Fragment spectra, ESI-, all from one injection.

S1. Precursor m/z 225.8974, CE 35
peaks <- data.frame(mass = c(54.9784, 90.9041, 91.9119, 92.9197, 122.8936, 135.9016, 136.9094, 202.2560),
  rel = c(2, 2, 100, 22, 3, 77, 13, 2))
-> Likely inorganic or metal-containing ion. Observed at 4.6 min.

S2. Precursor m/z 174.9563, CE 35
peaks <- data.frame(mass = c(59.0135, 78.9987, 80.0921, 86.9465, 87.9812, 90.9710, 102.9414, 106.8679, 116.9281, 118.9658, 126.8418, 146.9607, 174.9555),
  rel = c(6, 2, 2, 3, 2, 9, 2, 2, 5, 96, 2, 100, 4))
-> Probably not a sample metabolite as such: calcium adduct ion, CaC3H3O6-. Observed at 4.6 min.

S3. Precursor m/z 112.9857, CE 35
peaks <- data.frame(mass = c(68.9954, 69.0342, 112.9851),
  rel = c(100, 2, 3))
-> [M-H]- of C2HF3O2; best candidate, uncertain: Trifluoroacetic acid, O=C(O)C(F)(F)F. Class: Carboxylic acids and derivatives. This scan alone may not settle the call. Observed at 4.6 min.
Possible structures for C2HF3O2 [M-H]- (probability): Trifluoroacetic acid, O=C(O)C(F)(F)F, p=54% | 2,2-difluoro-2-hydroxyacetyl fluoride, O=C(F)C(O)(F)F, p=10% | difluoromethyl carbonofluoridate, O=C(F)OC(F)F, p=4% | not listed, p=32%
Annotated peaks: 68.9954 CF3- (CO2 lost) | 112.9851 C2F3O2- (precursor)

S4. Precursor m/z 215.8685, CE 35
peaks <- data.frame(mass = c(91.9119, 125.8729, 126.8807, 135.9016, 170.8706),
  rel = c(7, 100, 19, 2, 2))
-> Likely inorganic or metal-containing ion. Observed at 4.6 min.

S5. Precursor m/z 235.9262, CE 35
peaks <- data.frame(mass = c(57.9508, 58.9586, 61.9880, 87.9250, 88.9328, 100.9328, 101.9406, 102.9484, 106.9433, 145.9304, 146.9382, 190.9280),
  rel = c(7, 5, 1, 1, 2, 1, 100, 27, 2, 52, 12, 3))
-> Likely inorganic or metal-containing ion. Observed at 4.6 min.

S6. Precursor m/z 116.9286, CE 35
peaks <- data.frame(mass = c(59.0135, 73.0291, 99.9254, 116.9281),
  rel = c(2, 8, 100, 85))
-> Likely inorganic or metal-containing ion. This scan alone may not settle the call. Observed at 4.6 min.

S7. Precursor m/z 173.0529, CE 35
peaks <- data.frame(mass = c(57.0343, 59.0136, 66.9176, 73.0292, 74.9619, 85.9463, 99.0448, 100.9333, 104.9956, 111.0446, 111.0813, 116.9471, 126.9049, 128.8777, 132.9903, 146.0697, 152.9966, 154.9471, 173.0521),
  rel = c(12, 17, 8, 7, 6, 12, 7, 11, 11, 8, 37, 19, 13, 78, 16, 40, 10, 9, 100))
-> No confident formula. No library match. Observed at 4.6 min.

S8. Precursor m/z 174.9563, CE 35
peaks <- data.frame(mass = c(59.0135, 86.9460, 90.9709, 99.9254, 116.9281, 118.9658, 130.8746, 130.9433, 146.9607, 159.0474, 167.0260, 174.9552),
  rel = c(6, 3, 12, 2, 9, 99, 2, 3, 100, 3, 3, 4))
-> Probably not a sample metabolite as such: calcium adduct ion, CaC3H3O6-. Observed at 4.6 min.

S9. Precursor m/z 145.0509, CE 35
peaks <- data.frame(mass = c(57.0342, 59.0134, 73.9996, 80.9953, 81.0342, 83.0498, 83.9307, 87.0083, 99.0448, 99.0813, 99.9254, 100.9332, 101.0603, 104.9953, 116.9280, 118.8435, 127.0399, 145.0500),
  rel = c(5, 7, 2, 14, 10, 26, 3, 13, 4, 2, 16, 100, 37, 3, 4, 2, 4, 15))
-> The ion is C6H9O4-. Some main peaks are unassigned, so the spectrum may be mixed. Observed at 4.6 min.

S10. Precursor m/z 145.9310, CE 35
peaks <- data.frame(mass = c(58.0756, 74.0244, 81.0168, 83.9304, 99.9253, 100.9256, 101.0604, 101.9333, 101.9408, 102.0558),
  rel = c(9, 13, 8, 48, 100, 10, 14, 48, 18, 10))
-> Likely inorganic or metal-containing ion. Observed at 4.6 min.

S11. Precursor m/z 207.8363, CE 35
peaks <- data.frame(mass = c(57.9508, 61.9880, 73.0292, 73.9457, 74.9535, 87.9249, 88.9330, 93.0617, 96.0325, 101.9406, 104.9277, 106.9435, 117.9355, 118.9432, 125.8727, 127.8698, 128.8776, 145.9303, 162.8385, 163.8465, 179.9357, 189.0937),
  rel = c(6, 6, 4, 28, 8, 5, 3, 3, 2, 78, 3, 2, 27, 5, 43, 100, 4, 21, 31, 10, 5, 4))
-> Likely inorganic or metal-containing ion. The spectrum may be mixed. Observed at 4.6 min.

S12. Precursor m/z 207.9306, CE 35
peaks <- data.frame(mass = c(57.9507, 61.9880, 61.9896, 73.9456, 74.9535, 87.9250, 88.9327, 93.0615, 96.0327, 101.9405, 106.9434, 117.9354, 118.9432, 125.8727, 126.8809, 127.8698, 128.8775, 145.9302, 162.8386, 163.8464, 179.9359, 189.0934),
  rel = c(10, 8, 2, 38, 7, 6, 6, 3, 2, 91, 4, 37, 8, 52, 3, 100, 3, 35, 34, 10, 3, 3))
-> Likely inorganic or metal-containing ion. Observed at 4.6 min.

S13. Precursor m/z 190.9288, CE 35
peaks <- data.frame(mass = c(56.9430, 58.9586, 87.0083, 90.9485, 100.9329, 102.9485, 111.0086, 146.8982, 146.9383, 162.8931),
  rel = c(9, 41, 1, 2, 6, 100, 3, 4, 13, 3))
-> Likely inorganic or metal-containing ion. Observed at 4.6 min.

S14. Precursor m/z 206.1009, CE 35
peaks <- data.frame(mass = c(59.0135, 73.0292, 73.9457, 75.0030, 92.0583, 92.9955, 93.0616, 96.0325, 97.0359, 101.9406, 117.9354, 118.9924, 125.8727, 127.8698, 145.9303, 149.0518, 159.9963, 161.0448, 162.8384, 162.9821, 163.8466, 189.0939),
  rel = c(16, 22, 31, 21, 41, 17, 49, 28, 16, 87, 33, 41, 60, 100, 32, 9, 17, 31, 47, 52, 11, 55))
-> No confident formula. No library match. Observed at 4.6 min.

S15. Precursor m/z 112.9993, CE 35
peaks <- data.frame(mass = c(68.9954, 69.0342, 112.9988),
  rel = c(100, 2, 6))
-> The ion is C3HN2O3-. Some main peaks are unassigned, so the spectrum may be mixed. The spectrum may be mixed. Observed at 4.6 min.

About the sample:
Species: Homo sapiens
MS platform: Thermo Orbitrap Fusion Lumos Tribrid
Sample: clinical group: leukemia; method: reversed-phase negative mode; material: pre-infusion CD19 CAR-T cells; sample source: CAR-T cells; outcome: Short term responders
Data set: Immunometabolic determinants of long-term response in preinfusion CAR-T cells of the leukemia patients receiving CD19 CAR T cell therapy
